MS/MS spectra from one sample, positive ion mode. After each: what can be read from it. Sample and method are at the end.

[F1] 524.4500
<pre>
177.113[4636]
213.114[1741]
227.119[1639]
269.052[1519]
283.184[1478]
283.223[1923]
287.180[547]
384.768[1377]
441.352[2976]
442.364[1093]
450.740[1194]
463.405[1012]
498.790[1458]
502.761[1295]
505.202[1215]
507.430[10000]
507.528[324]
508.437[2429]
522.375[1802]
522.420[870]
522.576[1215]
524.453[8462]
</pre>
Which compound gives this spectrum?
Composition C28H62NO7+; not identified further. This scan alone may not settle the call. Eluted at 8.0 min.

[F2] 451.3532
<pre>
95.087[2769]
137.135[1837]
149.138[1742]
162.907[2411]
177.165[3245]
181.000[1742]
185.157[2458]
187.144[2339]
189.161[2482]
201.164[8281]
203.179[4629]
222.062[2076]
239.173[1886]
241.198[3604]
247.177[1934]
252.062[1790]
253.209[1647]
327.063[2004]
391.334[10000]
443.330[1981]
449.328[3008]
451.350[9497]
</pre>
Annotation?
Neutral losses: C2H4O2 to 391.334. Low-mass fragments fit 95.087 C7H11+. Formula candidates: C26H47N2O4+ 0.27. Eluted at 8.0 min.

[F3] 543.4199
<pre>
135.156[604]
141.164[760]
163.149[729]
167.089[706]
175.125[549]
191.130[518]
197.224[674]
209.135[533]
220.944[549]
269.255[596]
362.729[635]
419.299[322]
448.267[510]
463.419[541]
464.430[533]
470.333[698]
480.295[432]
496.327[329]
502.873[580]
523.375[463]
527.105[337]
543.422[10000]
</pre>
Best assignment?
Low-mass fragments fit 163.149 C12H19+, 141.164 C10H21+. Eluted at 8.2 min.

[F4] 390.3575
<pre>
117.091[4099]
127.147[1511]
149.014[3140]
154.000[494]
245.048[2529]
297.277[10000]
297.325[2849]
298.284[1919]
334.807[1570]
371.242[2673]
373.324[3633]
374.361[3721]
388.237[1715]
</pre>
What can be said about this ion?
Tentative composition C22H48NO4+. This ion alone may not settle the call. Eluted at 8.2 min.

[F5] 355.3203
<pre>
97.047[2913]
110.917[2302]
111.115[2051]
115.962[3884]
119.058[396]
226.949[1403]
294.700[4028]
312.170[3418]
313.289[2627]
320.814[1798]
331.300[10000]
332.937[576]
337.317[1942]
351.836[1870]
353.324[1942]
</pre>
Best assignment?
Tentative composition C22H43O3+. This ion alone may not settle the call. Some main peaks are unassigned, so the spectrum may be mixed. Eluted at 8.2 min.

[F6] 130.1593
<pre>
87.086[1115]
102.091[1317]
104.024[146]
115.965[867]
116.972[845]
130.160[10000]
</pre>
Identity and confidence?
Tentative composition C8H20N+. Eluted at 9.8 min.

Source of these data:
Organism or sample type: Homo sapiens
Mass spectrometer: maXis
Preparation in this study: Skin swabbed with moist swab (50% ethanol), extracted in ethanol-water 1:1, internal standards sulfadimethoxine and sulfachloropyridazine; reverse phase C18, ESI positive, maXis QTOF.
Sample: extract: ethanol-water 1:1; method: C18 reverse phase, ESI positive, maXis; material: facial skin swab; clinical group: healthy
Study: Shiseido skin samples
